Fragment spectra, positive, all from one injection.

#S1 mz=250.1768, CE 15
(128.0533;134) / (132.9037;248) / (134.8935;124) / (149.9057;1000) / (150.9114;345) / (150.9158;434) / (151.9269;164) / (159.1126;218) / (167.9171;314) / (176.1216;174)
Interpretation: No confident formula. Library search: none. tR 7.4 min.

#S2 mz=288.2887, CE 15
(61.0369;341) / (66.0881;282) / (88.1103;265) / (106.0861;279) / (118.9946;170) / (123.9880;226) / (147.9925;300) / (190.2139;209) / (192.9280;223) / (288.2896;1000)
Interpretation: Ion formula probably C17H38NO2+. Much of the strong signal is not assigned to this ion. tR 7.3 min.

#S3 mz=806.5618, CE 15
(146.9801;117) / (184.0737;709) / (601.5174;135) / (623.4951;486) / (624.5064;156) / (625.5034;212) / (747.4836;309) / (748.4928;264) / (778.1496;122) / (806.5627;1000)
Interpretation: No confident formula. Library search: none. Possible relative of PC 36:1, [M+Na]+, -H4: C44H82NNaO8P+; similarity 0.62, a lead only. The spectrum may be mixed. tR 10.3 min.

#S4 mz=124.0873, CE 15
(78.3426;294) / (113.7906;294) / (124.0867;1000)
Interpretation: Composition C6H10N3+; not identified further. A better scan would help confirm this. tR 10.9 min.

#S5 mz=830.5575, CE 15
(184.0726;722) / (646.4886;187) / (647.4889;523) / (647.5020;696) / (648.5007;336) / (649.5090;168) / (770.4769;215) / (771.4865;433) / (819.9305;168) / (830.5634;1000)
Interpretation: Ion formula probably C46H82NNaO8P+. A better scan would help confirm this. The spectrum may be mixed. tR 9.6 min.

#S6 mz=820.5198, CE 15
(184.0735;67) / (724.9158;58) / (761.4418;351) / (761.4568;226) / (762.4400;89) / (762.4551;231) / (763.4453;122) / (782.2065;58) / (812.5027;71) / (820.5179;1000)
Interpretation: Ion formula probably C42H81KNNaO8P+. Another ion of the same compound would help confirm this. The spectrum may be mixed. tR 9.7 min.

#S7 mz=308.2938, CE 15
(72.0450;365) <C3H6NO+> / (81.0701;83) <C6H9+> / (95.0859;123) <C7H11+> / (100.0760;96) <C5H10NO+> / (114.0916;255) <C6H12NO+ (loss of C14H26)> / (128.1072;246) <C7H14NO+ (loss of C13H24)> / (142.1228;237) <C8H16NO+ (loss of C12H22)> / (156.1382;164) <C9H18NO+ (loss of C11H20)> / (170.1544;109) <C10H20NO+ (loss of C10H18)> / (308.2935;1000) <precursor>
Interpretation: A weak lead: FA 18:2 amide of dimethylamine, C20H37NO, [M+H]+. (p = 0.59). tR 10.0 min.

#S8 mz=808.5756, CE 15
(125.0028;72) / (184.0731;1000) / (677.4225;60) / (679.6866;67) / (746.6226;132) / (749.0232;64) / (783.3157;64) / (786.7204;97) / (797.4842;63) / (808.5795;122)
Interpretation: A weak lead: PC 38:6, C46H80NO8P, [M+H]+. What was isolated is the M+2 isotope of that ion. (p = 0.60) The spectrum may be mixed. tR 9.0 min.

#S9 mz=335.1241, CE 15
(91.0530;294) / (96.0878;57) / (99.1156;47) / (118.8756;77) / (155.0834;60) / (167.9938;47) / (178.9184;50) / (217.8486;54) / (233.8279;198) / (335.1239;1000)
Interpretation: Ion formula probably C19H20NaO4+. tR 8.9 min.

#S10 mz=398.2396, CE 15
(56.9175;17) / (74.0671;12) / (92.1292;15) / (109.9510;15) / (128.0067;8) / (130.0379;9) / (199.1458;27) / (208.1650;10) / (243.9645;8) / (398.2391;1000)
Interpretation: Composition C21H33N3NaO3+; not identified further. Another ion of the same compound would help confirm this. tR 7.9 min.

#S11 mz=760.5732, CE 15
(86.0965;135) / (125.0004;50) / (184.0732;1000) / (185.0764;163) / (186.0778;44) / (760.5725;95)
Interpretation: Probably PC 34:2, C42H80NO8P, as [M+H]+. What was isolated is the M+2 isotope of that ion. (p = 0.89) The spectrum may be mixed. tR 10.3 min.

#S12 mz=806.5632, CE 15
(86.0968;242) <C5H12N+> / (125.0029;60) / (184.0730;1000) <C5H15NO4P+> / (185.0758;44) / (367.3783;106) / (429.1883;64) / (496.2157;37) / (798.8430;38) / (806.5552;88) / (806.5719;152) <precursor>
Interpretation: Probably PC 38:6, C46H80NO8P, as [M+H]+. (p = 0.75) The spectrum may be mixed. tR 8.0 min.

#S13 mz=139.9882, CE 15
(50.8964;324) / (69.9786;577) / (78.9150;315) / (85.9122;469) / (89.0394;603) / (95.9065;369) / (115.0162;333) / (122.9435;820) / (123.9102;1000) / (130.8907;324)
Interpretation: Likely inorganic or metal-containing ion. A better scan would help confirm this. (p = 0.77) The spectrum may be mixed. tR 7.4 min.

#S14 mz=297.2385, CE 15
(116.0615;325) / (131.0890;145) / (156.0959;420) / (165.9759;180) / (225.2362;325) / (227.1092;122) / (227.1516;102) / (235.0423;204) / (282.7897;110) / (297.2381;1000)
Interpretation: No confident formula. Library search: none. tR 9.5 min.

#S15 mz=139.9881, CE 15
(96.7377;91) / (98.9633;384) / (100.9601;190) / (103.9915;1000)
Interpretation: Likely inorganic or metal-containing ion. A better scan would help confirm this. (p = 0.77) The spectrum may be mixed. tR 7.3 min.

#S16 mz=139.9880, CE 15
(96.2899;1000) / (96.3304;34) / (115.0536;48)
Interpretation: Likely inorganic or metal-containing ion. A better scan would help confirm this. (p = 0.77) The spectrum may be mixed. tR 8.1 min.

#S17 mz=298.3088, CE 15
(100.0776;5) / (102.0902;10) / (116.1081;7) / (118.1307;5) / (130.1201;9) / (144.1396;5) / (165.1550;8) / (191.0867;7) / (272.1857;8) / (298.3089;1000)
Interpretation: Composition C19H40NO+; not identified further. tR 10.8 min.

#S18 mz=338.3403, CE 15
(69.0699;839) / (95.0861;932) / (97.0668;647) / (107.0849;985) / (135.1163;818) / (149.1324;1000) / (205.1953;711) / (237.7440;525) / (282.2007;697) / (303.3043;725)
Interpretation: Neutral losses: H2O + NH3 to 303.3043. Tentative formulas, best first: C22H44NO+ (58% of fragment height). Top candidate: [M+H]+ of C22H43NO. Under C22H44NO+: fragment formulas: 303.3043 C22H39+, 149.1324 C11H17+, 135.1163 C10H15+, 107.0849 C8H11+, 95.0861 C7H11+, 69.0699 C5H9+. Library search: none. tR 11.0 min.

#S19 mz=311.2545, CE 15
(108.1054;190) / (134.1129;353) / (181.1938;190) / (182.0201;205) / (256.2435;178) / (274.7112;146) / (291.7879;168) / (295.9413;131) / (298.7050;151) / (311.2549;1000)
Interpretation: No confident formula. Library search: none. tR 9.7 min.

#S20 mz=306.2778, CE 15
(72.0446;885) <C3H6NO+> / (81.0703;598) <C6H9+> / (93.0693;341) <C7H9+> / (95.0862;906) <C7H11+> / (109.1018;497) <C8H13+ (loss of C12H23NO)> / (114.0910;626) <C6H12NO+ (loss of C14H24)> / (142.1224;480) <C8H16NO+ (loss of C12H20)> / (170.1552;421) <C10H20NO+ (loss of C10H16)> / (212.2003;289) <C13H26NO+ (loss of C7H10)> / (306.2780;1000) <precursor>
Interpretation: A weak lead: FA 18:3 amide of dimethylamine, C20H35NO, [M+H]+. (p = 0.56). tR 9.7 min.

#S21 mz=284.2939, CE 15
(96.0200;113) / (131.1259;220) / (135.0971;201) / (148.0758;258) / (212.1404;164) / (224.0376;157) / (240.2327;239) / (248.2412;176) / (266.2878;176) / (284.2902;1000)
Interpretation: Composition C18H38NO+; not identified further. tR 10.4 min.

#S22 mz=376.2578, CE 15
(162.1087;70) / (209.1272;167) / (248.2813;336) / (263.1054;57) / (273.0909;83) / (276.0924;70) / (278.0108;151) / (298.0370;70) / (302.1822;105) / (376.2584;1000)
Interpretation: Composition C21H34N3O3+; not identified further. A better scan would help confirm this. tR 7.9 min.

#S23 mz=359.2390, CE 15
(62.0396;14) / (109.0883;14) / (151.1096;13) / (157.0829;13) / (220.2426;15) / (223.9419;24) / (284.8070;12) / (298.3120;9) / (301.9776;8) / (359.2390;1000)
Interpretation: Composition C17H36NaO6+; not identified further. Another ion of the same compound would help confirm this. tR 8.4 min.

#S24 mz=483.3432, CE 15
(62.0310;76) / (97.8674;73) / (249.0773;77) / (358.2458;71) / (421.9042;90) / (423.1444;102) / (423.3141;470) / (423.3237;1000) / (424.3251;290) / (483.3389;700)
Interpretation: Neutral losses: C2H4O2 to 423.3237. No confident formula. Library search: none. tR 10.8 min.

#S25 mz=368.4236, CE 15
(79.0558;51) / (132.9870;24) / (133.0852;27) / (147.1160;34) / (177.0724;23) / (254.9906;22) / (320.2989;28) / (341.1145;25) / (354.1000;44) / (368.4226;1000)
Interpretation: Ion formula probably C25H54N+. tR 9.2 min.

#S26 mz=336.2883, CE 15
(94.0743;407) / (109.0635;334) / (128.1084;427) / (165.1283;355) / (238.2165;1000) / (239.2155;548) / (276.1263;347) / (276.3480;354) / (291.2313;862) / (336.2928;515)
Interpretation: Ion formula probably C21H38NO2+. Much of the strong signal is not assigned to this ion. tR 9.9 min.

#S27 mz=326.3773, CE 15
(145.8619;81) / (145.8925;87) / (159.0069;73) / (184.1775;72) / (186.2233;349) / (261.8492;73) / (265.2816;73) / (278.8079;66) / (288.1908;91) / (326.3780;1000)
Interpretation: Tentatively Didecyl-dimethylammonium, CCCCCCCCCC[N+](C)(C)CCCCCCCCCC or a related isomer (C22H48N, [M]+). tR 8.4 min.

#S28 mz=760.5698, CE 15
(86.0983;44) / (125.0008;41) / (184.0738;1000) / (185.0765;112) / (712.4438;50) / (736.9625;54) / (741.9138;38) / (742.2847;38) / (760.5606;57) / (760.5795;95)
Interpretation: A weak lead: PC 34:2, C42H80NO8P, [M+H]+. What was isolated is the M+2 isotope of that ion. (p = 0.53) The spectrum may be mixed. tR 10.7 min.

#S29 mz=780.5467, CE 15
(146.9819;76) <C2H5NaO4P+> / (184.0732;47) / (575.4999;144) / (576.5049;40) / (597.4841;438) / (598.4844;191) / (721.4730;320) / (722.4791;178) <C38H70NNaO8P+ (loss of C4H10)> / (723.4780;26) / (780.5468;1000) <precursor>
Interpretation: A weak lead: PC 34:2, C42H80NO8P, [M+Na]+. (p = 0.59). tR 10.5 min.

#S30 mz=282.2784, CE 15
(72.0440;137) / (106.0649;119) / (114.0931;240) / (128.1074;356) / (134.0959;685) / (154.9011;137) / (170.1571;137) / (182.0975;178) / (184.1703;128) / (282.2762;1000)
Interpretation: No confident formula. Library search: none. tR 10.0 min.

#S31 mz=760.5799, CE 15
(86.0970;75) <C5H12N+> / (125.0006;123) <C2H6O4P+> / (184.0730;1000) <C5H15NO4P+> / (512.3073;32) / (655.4125;37) / (745.0190;37) / (747.9345;40) / (754.7646;33) / (754.8531;32) / (760.5800;240) <precursor>
Interpretation: Ion C42H83NO8P+, likely [M+H]+ of C42H82NO8P; structure open. A better scan would help confirm this. (p = 0.87) The spectrum may be mixed. tR 9.5 min.

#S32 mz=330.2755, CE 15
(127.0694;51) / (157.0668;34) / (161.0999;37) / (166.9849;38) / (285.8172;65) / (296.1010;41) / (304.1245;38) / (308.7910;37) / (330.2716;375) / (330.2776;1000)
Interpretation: Composition C20H37NNaO+; not identified further. Another ion of the same compound would help confirm this. tR 10.0 min.

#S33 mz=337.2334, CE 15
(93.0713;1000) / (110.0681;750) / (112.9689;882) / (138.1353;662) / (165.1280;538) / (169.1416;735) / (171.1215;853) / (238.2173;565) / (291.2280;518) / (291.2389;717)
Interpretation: Composition C18H34NaO4+; not identified further. Another ion of the same compound would help confirm this. Much of the strong signal is not assigned to this ion. tR 9.9 min.

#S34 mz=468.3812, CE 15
(109.1026;109) / (137.0960;162) <C9H13O+> / (165.0910;1000) <C10H13O2+> / (166.0963;124) / (190.0942;67) / (203.1062;75) <C13H15O2+> / (205.1213;104) <C13H17O2+> / (217.1212;434) <C14H17O2+> / (231.1370;67) <C15H19O2+> / (423.3257;106) <C29H43O2+ (loss of C2H7N)>
Interpretation: Ion formula probably C31H50NO2+. (p = 0.69). tR 8.6 min.

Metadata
MS platform: Waters SYNAPT G2-S
